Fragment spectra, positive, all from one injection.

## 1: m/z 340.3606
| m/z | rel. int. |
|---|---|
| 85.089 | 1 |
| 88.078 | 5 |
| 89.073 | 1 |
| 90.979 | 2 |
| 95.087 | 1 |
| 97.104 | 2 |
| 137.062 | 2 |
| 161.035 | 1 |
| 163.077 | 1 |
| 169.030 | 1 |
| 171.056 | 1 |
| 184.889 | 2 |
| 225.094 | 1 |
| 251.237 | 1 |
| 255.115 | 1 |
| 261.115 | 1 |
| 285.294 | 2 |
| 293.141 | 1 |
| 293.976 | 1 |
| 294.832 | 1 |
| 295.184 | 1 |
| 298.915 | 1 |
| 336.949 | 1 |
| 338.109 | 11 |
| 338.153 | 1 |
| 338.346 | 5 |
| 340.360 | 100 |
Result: Tentative composition C22H46NO+. This scan alone may not settle the call. tR 510 s.

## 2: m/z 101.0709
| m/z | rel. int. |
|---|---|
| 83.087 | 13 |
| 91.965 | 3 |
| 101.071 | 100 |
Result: Tentative composition C4H9N2O+. tR 512 s.

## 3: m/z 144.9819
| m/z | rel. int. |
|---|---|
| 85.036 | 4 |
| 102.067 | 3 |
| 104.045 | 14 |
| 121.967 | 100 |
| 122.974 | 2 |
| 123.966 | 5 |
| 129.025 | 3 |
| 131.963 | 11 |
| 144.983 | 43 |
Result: Tentative composition C5H2N2NaS+. This scan alone may not settle the call. Some main peaks are unassigned, so the spectrum may be mixed. tR 512 s.

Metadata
Sample origin: Homo sapiens
Mass spectrometer: impact
Study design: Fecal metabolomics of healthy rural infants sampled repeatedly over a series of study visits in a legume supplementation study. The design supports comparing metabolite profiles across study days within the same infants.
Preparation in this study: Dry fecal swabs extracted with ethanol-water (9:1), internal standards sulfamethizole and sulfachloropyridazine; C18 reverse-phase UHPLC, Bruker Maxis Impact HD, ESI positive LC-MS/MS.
Extract: ethanol-water (9:1)
Clinical group: healthy
Method: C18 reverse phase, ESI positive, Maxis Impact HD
Time: day 18
Material: feces
Title: Malawi Legume Study
Accession: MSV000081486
